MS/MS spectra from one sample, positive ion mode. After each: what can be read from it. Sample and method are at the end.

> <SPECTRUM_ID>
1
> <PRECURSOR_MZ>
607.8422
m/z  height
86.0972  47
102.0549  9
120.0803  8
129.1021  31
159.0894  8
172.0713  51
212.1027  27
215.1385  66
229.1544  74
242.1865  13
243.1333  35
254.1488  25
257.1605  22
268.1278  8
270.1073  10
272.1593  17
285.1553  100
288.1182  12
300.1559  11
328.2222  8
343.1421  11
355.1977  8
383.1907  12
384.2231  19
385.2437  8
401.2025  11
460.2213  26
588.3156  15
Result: Low-mass fragments fit 172.0713 C6H10N3O3+, 102.0549 C4H8NO2+. Retention 3.6 min.

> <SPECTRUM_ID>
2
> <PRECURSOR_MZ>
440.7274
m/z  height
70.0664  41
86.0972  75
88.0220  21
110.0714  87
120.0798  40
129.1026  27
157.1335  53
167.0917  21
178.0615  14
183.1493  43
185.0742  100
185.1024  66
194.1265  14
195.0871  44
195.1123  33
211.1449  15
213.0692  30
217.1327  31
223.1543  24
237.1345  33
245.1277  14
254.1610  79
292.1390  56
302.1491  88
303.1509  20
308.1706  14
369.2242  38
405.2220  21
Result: Low-mass fragments fit 157.1335 C8H17N2O+. Retention 3.7 min.

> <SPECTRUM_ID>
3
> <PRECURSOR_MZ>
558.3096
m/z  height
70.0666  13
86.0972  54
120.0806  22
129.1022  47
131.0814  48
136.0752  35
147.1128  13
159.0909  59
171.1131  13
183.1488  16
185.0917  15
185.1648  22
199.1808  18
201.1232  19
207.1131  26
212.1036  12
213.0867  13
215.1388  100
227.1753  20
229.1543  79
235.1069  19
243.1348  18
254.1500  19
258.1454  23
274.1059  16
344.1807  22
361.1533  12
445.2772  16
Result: Low-mass fragments fit 159.0909 C10H11N2+, 147.1128 C6H15N2O2+, 131.0814 C5H11N2O2+. Retention 3.4 min.

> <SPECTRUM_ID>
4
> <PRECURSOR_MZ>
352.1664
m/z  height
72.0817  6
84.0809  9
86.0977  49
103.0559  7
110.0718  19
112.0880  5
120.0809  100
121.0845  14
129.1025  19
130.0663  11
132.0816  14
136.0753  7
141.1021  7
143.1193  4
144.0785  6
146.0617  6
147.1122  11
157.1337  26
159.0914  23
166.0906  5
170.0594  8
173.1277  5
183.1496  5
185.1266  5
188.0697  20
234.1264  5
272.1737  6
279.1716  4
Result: [M+H]+ of C20H21N3O3; a weak lead is H-phe-trp-oh, NC(Cc1ccccc1)C(=O)NC(Cc1c[nH]c2ccccc12)C(=O)O or something close to it. Class: Carboxylic acids and derivatives. Retention 3.3 min.
Annotated peaks: 234.1264: C17H16N+; 188.0697: C11H10NO2+; 170.0594: C11H8NO+; 159.0914: C10H11N2+; 147.1122: C6H15N2O2+; 141.1021: C7H13N2O+; 136.0753: C8H10NO+; 132.0816: C9H10N+; 110.0718: C5H8N3+; 84.0809: C5H10N+
Candidates for C20H21N3O3 [M+H]+, with the chance of each: H-phe-trp-oh, NC(Cc1ccccc1)C(=O)NC(Cc1c[nH]c2ccccc12)C(=O)O: 0.36; other: 0.64

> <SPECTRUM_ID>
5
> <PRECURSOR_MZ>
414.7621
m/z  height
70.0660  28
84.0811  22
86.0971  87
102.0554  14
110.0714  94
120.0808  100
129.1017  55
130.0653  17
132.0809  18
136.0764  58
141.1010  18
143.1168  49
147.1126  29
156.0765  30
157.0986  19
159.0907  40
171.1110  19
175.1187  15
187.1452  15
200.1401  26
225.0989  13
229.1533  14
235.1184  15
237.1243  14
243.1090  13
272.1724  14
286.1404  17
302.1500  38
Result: Low-mass fragments fit 159.0907 C10H11N2+, 156.0765 C6H10N3O2+, 147.1126 C6H15N2O2+, 136.0764 C8H10NO+, 132.0809 C9H10N+, 130.0653 C9H8N+, 102.0554 C4H8NO2+, 86.0971 C5H12N+, 84.0811 C5H10N+. Retention 3.5 min.

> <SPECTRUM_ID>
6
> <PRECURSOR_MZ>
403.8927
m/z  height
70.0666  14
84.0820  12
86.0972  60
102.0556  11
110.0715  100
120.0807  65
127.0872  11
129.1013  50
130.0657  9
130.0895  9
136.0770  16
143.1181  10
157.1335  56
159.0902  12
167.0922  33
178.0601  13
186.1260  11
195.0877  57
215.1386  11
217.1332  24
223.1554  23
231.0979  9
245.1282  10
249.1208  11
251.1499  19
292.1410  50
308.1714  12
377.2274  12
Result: Low-mass fragments fit 157.1335 C8H17N2O+, 143.1181 C7H15N2O+, 130.0657 C9H8N+, 127.0872 C6H11N2O+, 102.0556 C4H8NO2+. Retention 3.4 min.

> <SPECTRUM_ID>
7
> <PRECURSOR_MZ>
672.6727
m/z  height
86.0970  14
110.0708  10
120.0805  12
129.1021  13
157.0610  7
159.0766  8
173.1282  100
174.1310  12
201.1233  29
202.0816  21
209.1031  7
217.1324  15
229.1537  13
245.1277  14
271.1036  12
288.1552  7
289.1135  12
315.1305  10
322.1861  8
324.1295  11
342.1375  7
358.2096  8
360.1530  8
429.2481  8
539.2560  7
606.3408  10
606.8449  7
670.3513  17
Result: Low-mass fragments fit 110.0708 C5H8N3+, 86.0970 C5H12N+. Retention 3.8 min.

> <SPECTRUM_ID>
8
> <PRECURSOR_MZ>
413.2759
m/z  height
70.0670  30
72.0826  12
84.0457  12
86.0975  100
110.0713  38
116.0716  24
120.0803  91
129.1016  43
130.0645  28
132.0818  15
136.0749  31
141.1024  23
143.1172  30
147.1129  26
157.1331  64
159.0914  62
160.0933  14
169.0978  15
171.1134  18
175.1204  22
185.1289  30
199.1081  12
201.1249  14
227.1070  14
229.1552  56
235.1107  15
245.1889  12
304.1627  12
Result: Ion C20H37N4O5+, likely [M+H]+ of C20H36N4O5; structure open. Class: Polypeptides. Retention 3.4 min.
Annotated peaks: 245.1889: C17H25O+; 229.1552: C11H21N2O3+; 227.1070: C15H15O2+; 201.1249: C12H15N3+•; 199.1081: C9H15N2O3+; 185.1289: C9H17N2O2+; 171.1134: C8H15N2O2+; 169.0978: C8H13N2O2+; 159.0914: C10H11N2+; 157.1331: C8H17N2O+; 147.1129: C6H15N2O2+; 143.1172: C7H15N2O+; 141.1024: C7H13N2O+; 136.0749: C8H10NO+; 130.0645: C9H8N+; 110.0713: C5H8N3+

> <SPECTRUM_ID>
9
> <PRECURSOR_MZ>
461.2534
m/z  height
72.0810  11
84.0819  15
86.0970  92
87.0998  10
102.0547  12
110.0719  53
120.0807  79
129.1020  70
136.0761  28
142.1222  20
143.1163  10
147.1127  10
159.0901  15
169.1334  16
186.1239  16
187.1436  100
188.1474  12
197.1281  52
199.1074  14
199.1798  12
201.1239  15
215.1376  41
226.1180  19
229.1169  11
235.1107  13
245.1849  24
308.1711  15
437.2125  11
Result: Low-mass fragments fit 169.1334 C9H17N2O+, 147.1127 C6H15N2O2+, 136.0761 C8H10NO+, 102.0547 C4H8NO2+, 86.0970 C5H12N+, 72.0810 C4H10N+. Ranked ion formulas (unconfirmed): C27H33N4O3+ (90% of fragment height). Retention 3.6 min.

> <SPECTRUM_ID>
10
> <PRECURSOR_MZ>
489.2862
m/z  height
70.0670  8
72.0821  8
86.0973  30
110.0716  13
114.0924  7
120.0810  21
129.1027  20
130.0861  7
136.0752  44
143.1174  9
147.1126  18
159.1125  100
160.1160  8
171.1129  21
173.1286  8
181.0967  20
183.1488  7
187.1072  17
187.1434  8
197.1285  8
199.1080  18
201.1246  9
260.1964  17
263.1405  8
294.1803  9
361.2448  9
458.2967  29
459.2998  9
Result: Low-mass fragments fit 147.1126 C6H15N2O2+, 130.0861 C6H12NO2+. Retention 3.4 min.

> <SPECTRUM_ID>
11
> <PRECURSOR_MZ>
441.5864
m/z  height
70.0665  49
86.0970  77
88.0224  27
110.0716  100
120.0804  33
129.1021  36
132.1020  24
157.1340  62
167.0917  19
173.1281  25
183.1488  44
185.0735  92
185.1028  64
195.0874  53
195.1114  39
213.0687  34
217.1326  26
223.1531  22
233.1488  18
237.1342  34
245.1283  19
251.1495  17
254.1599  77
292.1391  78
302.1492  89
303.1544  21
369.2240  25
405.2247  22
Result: Low-mass fragments fit 157.1340 C8H17N2O+, 132.1020 C6H14NO2+, 86.0970 C5H12N+. Retention 3.7 min.

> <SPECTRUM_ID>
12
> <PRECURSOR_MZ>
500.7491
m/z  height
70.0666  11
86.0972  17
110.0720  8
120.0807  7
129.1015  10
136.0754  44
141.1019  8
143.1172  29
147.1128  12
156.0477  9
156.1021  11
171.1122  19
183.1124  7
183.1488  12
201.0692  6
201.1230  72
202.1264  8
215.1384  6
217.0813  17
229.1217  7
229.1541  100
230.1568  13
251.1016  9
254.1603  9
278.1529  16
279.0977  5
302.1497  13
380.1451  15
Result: Low-mass fragments fit 156.1021 C8H14NO2+, 147.1128 C6H15N2O2+. Retention 3.6 min.

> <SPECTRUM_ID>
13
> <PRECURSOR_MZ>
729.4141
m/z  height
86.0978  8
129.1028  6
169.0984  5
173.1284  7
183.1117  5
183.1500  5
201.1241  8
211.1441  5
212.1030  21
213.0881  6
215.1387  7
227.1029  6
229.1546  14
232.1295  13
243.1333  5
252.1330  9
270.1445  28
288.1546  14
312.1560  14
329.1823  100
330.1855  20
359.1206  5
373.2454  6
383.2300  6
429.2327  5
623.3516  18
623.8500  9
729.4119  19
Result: Ion C32H57N8O11+, likely [M+H]+ of C32H56N8O11; structure open. Class: Polypeptides. Retention 3.3 min.
Annotated peaks: 729.4119: C32H57N8O11+ precursor; 623.3516: C28H47N8O8+; 288.1546: C12H22N3O5+; 243.1333: C11H19N2O4+; 229.1546: C11H21N2O3+; 215.1387: C10H19N2O3+; 213.0881: C10H9N6+; 212.1030: C9H14N3O3+; 211.1441: C11H19N2O2+; 201.1241: C9H17N2O3+; 183.1500: C10H19N2O+; 183.1117: C9H15N2O2+; 173.1284: C8H17N2O2+

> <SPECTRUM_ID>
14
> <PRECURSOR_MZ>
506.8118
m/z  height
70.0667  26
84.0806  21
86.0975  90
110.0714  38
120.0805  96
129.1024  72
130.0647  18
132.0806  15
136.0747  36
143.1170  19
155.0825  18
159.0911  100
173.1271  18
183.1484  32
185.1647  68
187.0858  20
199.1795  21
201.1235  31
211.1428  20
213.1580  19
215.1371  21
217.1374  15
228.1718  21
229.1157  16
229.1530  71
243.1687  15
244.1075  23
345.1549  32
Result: Low-mass fragments fit 159.0911 C10H11N2+, 132.0806 C9H10N+, 130.0647 C9H8N+, 84.0806 C5H10N+. Retention 3.8 min.

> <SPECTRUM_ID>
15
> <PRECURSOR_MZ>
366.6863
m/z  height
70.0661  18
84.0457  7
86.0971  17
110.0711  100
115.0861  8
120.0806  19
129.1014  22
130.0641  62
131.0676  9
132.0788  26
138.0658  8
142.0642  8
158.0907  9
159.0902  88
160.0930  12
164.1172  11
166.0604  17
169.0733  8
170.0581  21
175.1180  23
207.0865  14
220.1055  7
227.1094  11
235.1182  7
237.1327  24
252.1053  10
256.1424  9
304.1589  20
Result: Low-mass fragments fit 164.1172 C9H14N3+, 142.0642 C10H8N+, 138.0658 C6H8N3O+, 115.0861 C5H11N2O+, 110.0711 C5H8N3+, 86.0971 C5H12N+. Retention 3.6 min.

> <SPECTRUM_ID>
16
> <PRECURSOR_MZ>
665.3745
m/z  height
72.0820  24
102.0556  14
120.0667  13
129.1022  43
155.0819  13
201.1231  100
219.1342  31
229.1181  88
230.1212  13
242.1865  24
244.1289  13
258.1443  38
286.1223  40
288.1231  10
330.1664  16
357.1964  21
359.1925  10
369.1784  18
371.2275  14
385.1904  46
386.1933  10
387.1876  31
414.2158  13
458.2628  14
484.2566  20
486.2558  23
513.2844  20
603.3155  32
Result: Low-mass fragments fit 102.0556 C4H8NO2+. Retention 3.4 min.

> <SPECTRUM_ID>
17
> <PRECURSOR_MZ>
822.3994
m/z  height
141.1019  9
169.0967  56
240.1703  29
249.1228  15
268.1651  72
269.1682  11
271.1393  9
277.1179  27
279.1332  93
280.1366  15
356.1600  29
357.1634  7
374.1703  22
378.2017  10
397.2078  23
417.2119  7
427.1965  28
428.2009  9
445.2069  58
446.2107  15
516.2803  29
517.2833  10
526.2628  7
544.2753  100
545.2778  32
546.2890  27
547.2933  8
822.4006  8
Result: Ion C41H56N7O11+, likely [M+H]+ of C41H55N7O11; structure open. Class: Carboxylic acids and derivatives. Retention 3.7 min.
Annotated peaks: 822.4006: C41H56N7O11+ precursor; 279.1332: C14H19N2O4+; 268.1651: C13H22N3O3+; 249.1228: C13H17N2O3+; 240.1703: C12H22N3O2+; 169.0967: C8H13N2O2+; 141.1019: C7H13N2O+

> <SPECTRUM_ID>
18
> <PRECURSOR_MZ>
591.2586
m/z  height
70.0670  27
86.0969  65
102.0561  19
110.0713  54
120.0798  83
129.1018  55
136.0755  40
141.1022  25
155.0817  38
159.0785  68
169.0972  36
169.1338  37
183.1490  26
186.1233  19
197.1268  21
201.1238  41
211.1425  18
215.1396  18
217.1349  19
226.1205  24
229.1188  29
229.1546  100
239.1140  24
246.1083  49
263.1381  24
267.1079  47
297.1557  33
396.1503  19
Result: Low-mass fragments fit 169.1338 C9H17N2O+, 169.0972 C8H13N2O2+, 155.0817 C7H11N2O2+, 141.1022 C7H13N2O+, 136.0755 C8H10NO+, 86.0969 C5H12N+. Retention 3.6 min.

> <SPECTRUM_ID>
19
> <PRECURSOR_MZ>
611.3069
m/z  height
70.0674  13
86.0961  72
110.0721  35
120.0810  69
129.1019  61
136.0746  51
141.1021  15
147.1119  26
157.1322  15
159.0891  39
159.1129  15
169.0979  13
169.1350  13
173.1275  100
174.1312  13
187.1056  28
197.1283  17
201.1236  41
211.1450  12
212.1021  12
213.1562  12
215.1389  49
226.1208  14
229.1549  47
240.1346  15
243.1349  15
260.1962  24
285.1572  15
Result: Low-mass fragments fit 159.1129 C7H15N2O2+, 147.1119 C6H15N2O2+, 141.1021 C7H13N2O+, 86.0961 C5H12N+. Retention 3.8 min.

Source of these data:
Species: Mus musculus
Instrument: impact
Sample: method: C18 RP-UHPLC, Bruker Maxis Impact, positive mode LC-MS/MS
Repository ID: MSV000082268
